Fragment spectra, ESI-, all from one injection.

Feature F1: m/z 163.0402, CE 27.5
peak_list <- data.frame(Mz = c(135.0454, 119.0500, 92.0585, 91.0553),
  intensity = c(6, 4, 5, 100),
  label = c("C8H7O2- loss of CO", "C8H7O- loss of CO2", NA, "C7H7- (*Cc1ccccc1)"))
Annotation: [M-H]- of C9H8O3, probably Phenylpyruvic acid, O=C(O)C(=O)Cc1ccccc1. Class: Benzene and substituted derivatives. Confidence 0.72.
Ranked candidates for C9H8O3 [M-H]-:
- Phenylpyruvic acid, O=C(O)C(=O)Cc1ccccc1: 0.72
- something else: 0.28

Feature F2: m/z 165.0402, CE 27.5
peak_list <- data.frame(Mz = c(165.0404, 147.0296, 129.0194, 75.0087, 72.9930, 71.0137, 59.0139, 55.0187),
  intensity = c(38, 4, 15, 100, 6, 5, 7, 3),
  label = c("C5H9O6- precursor", NA, "C5H5O4- loss of 2 H2O", "C2H3O3- loss of C3H6O3", "C2HO3- loss of C3H8O3", "C3H3O2- loss of C2H6O4", "C2H3O2- acetate or sugar cross-ring ion", NA))
Annotation: [M-H]- of C5H10O6, probably Xylonic acid, O=C(O)C(O)C(O)C(O)CO. Confidence 0.78.
Ranked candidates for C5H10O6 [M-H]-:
- Xylonic acid, O=C(O)C(O)C(O)C(O)CO: 0.78
- something else: 0.22

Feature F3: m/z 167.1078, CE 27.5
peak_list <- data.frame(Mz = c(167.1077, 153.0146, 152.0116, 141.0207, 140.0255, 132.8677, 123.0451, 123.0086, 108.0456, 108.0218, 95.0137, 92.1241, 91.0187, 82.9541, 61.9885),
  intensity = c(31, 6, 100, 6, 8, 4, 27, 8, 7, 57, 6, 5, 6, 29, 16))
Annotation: Ion formula C10H15O2-; adduct and structure open.

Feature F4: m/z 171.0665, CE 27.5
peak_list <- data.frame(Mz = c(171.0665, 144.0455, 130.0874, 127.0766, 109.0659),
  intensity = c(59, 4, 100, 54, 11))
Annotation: C8H11O4-; most likely C8H12O4 as [M-H]-. No structure assigned.

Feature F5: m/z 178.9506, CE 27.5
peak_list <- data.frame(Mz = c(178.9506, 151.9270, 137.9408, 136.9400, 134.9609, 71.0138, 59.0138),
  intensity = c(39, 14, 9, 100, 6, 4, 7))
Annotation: Reads as inorganic or metal-containing ion. Confidence 0.80.

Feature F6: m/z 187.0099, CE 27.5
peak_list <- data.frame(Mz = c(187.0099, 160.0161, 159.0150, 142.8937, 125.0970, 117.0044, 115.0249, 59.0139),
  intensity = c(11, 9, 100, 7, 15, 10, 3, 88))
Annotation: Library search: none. No confident formula. Precursor loses CO to 159.0150.

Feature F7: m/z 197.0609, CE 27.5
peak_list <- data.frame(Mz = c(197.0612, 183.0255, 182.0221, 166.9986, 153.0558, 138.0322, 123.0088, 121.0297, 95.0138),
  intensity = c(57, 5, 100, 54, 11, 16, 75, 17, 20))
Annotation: Ion formula probably C13H9O2-. Some main peaks are unassigned, so the spectrum may be mixed.

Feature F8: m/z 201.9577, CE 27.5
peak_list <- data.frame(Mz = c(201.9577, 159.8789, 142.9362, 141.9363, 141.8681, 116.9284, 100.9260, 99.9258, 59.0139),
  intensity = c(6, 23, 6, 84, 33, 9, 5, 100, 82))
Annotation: Reads as inorganic or metal-containing ion. Confidence 0.80.

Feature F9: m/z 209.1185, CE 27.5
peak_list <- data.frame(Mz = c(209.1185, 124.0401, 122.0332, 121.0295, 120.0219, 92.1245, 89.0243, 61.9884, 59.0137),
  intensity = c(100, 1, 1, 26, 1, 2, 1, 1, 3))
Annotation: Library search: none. Ranked ion formulas (unconfirmed): C12H17O3- 0.80. Assuming C12H17O3-: fragment formulas: 121.0295 C7H5O2-, 59.0137 C2H3O2-.

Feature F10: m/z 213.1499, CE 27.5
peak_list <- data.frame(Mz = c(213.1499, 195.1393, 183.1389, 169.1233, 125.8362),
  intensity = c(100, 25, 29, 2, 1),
  label = c("C12H21O3- precursor", "C12H19O2- loss of H2O", "C11H19O2- loss of CH2O", "C10H17O2- loss of C2H4O", NA))
Annotation: C12H21O3-; most likely C12H22O3 as [M-H]-. No structure assigned. Confidence 0.99.

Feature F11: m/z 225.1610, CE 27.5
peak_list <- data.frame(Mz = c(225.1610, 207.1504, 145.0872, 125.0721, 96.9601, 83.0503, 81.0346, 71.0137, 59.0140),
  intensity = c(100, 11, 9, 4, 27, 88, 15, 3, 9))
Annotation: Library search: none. No confident formula. Precursor loses H2O to 207.1504. Low-mass fragments fit 83.0503 C5H7O-, 81.0346 C5H5O-, 59.0140 C2H3O2-.

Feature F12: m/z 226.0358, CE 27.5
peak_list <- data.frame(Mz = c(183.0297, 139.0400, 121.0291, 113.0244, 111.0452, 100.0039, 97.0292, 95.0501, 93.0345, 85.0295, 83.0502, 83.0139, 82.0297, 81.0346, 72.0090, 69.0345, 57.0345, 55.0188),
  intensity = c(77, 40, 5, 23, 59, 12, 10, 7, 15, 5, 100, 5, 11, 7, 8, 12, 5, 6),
  label = c("C8H7O5- loss of HNCO", "C7H7O3- loss of C2HNO3", "C7H5O2-", "C5H5O3-", "C6H7O2-", "C3H2NO3-", "C5H5O2-", "C6H7O-", "C6H5O-", "C4H5O2-", NA, "C4H3O2-", "C4H4NO-", "C5H5O-", "C2H2NO2-", "C4H5O-", "C3H5O-", "C3H3O-"))
Annotation: C9H8NO6-; most likely C9H9NO6 as [M-H]-. No structure assigned. Confidence 0.87.

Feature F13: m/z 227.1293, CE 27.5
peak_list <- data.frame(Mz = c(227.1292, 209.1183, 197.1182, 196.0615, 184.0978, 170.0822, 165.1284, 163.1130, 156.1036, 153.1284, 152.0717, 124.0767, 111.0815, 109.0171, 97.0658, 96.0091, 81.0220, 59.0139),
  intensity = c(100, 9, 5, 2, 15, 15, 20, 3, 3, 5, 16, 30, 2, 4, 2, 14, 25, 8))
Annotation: Ion formula probably C12H19O4-.

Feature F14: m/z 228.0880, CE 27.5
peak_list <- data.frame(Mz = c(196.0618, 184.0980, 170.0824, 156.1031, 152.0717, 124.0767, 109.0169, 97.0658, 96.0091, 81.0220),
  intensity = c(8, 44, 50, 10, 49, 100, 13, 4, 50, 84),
  label = c("C9H10NO4- loss of CH4O", "C9H14NO3- loss of CO2", "C8H12NO3- loss of C2H2O2", "C8H14NO2- loss of C2O3", "C8H10NO2- loss of C2H4O3", "C7H10NO-", "C5H3NO2-•", "C6H9O-", "C4H2NO2-", "C4H3NO-•"))
Annotation: Tentatively COC(=O)C=CC(=O)NC(C(=O)O)C(C)C (C10H15NO5, [M-H]-). Class: Carboxylic acids and derivatives. Confidence 0.58.
Ranked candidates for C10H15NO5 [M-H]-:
- COC(=O)C=CC(=O)NC(C(=O)O)C(C)C: 0.58
- COC(=O)C(NC(=O)C=CC(=O)O)C(C)C: 0.14
- something else: 0.28

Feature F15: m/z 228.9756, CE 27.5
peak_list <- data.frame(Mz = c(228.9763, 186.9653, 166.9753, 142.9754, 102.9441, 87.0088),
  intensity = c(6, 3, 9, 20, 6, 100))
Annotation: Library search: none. Ranked ion formulas (unconfirmed): C4H6O9P- 0.89. The first would be C4H7O9P as [M-H]-. Assuming C4H6O9P-: assigned ions: 166.9753 C3H4O6P-, 142.9754 CH4O6P-, 87.0088 C3H3O3-. Precursor loses C3H2O3 to 142.9754.

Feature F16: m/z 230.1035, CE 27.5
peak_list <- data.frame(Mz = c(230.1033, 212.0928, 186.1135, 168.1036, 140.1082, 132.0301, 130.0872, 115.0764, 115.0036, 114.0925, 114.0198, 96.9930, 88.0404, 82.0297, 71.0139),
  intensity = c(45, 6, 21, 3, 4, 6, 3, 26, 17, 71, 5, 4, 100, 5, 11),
  label = c("C10H16NO5- precursor", "C10H14NO4- loss of H2O", "C9H16NO3- loss of CO2", NA, NA, "C4H6NO4- loss of C6H10O", NA, "C6H11O2-", "C4H3O4-", "C6H12NO-", "C4H4NO3-", "C4HO3-", "C3H6NO2-", "C4H4NO-", "C3H3O2-"))
Annotation: [M-H]- of C10H17NO5; a weak lead is Asp-C6:0, CCCCCC(=O)NC(CC(=O)O)C(=O)O or something close to it. Class: Carboxylic acids and derivatives. Confidence 0.69.
Ranked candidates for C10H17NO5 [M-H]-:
- Asp-C6:0, CCCCCC(=O)NC(CC(=O)O)C(=O)O: 0.41
- 2-(3-methylpentanoylamino)butanedioic acid, CCC(C)CC(=O)NC(CC(=O)O)C(=O)O: 0.05
- 2-(4-methylpentanoylamino)butanedioic acid, CC(C)CCC(=O)NC(CC(=O)O)C(=O)O (in silico): 0.04
- 2-(2,3-dimethylbutanoylamino)butanedioic acid, CC(C)C(C)C(=O)NC(CC(=O)O)C(=O)O: 0.03
- something else: 0.47

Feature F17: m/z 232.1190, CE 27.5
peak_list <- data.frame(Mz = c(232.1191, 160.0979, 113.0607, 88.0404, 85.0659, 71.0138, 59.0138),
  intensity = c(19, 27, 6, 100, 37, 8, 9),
  label = c("C10H18NO5- precursor", "C7H14NO3- loss of C3H4O2", "C6H9O2-", "C3H6NO2-", "C5H9O-", "C3H3O2-", "C2H3O2-"))
Annotation: C10H18NO5-; most likely C10H19NO5 as [M-H]-. No structure assigned. Confidence 0.99.
Ranked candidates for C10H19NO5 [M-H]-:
- CC(C)(CCO)C(O)C(=O)NCCC(=O)O: 0.24
- CC(O)C(C)(C)C(O)C(=O)NCCC(=O)O: 0.05
- CCC(C)(CO)C(O)C(=O)NCCC(=O)O (in silico): 0.05
- something else: 0.66

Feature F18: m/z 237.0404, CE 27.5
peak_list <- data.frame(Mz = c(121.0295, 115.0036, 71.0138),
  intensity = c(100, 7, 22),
  label = c("C7H5O2-", "C4H3O4-", "C3H3O2-"))
Annotation: Tentatively 2-(benzoyloxy)butanedioic acid, O=C(O)CC(OC(=O)c1ccccc1)C(=O)O (C11H10O6, [M-H]-). Confidence 0.70.
Ranked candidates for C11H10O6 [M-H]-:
- 2-(benzoyloxy)butanedioic acid, O=C(O)CC(OC(=O)c1ccccc1)C(=O)O: 0.70
- something else: 0.30

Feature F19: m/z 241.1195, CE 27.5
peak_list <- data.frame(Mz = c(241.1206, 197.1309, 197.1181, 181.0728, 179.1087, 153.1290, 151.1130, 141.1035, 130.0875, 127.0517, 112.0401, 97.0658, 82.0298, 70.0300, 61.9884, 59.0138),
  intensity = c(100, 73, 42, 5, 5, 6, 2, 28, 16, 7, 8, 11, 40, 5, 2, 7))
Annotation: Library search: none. No confident formula. Low-mass fragments fit 141.1035 C7H13N2O-, 130.0875 C6H12NO2-, 112.0401 C5H6NO2-, 97.0658 C6H9O-, 82.0298 C4H4NO-, 70.0300 C3H4NO-, 59.0138 C2H3O2-.

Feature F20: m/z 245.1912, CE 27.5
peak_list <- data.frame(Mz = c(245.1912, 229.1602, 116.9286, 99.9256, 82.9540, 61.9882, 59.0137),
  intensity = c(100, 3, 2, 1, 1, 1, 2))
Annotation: Ion formula probably C17H25O-.

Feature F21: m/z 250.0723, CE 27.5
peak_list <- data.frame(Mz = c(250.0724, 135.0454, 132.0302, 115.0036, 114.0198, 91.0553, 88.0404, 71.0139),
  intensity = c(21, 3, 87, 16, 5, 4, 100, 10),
  label = c("C12H12NO5- precursor", NA, "C4H6NO4- (*NC(CC(=O)O)C(=O)O)", "C4H3O4- (*C(CC(=O)O)C(=O)O)", "C4H4NO3-", NA, "C3H6NO2-", "C3H3O2-"))
Annotation: [M-H]- of C12H13NO5, probably Phenylacetylaspartic acid, O=C(O)CC(NC(=O)Cc1ccccc1)C(=O)O. Confidence 0.85.
Ranked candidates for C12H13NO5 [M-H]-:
- Phenylacetylaspartic acid, O=C(O)CC(NC(=O)Cc1ccccc1)C(=O)O: 0.85
- something else: 0.15

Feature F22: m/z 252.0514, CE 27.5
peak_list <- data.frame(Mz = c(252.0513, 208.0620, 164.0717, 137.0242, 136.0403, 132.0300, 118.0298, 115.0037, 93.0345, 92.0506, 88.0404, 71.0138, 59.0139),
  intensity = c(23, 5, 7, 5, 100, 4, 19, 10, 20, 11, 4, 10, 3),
  label = c("C11H10NO6- precursor", "C10H10NO4- loss of CO2", "C9H10NO2- loss of C2O4", "C7H5O3-", "C7H6NO2- (*NC(=O)c1ccccc1O)", NA, "C7H4NO-", "C4H3O4- (*C(CC(=O)O)C(=O)O)", "C6H5O- (*c1ccccc1O)", "C6H6N-", NA, "C3H3O2-", NA))
Annotation: [M-H]- of C11H11NO6, probably N-Salicyloylaspartic acid, O=C(O)CC(NC(=O)c1ccccc1O)C(=O)O. Confidence 0.74.
Ranked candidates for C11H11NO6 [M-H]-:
- N-Salicyloylaspartic acid, O=C(O)CC(NC(=O)c1ccccc1O)C(=O)O: 0.74
- something else: 0.26

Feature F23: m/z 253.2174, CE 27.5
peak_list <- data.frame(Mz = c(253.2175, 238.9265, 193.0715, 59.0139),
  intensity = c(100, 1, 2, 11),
  label = c("C16H29O2- precursor", NA, NA, "C2H3O2-"))
Annotation: C16H29O2-; most likely C16H30O2 as [M-H]-. No structure assigned. Confidence 0.81.
Ranked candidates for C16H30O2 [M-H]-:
- 11Z-Tetradecenyl acetate, CCC=CCCCCCCCCCCOC(C)=O: 0.30
- 12-methyltridec-11-enyl acetate, CC(=O)OCCCCCCCCCCC=C(C)C: 0.04
- something else: 0.66

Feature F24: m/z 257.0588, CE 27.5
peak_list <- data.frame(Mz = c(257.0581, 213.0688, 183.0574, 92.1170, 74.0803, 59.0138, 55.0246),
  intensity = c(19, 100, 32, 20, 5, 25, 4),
  label = c("C12H14ClO4- precursor", "C11H14ClO2- loss of CO2", "C10H12ClO- loss of C2H2O3", NA, NA, "C2H3O2-", NA))
Annotation: C12H14ClO4-; most likely C12H15ClO4 as [M-H]-. No structure assigned. Confidence 0.76.
Ranked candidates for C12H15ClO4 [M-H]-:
- C=C(C)C=CC(Cl)=C(CCOC(C)=O)C(=O)O (in silico): 0.07
- Engyodontiumin A, CCCc1c(C(=O)O)cc(OC)c(OC)c1Cl: 0.04
- something else: 0.89

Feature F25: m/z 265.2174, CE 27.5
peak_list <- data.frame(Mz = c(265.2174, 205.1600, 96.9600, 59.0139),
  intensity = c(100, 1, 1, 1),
  label = c("C17H29O2- precursor", "C14H21O- loss of C3H8O", NA, "C2H3O2-"))
Annotation: Ion formula probably C17H29O2-. Confidence 0.74.

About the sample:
Source given for the study: Glycine max
MS platform: Q Exactive
Dataset: Reference metabolome of Glycine max, several tissues, redundant spectra removed
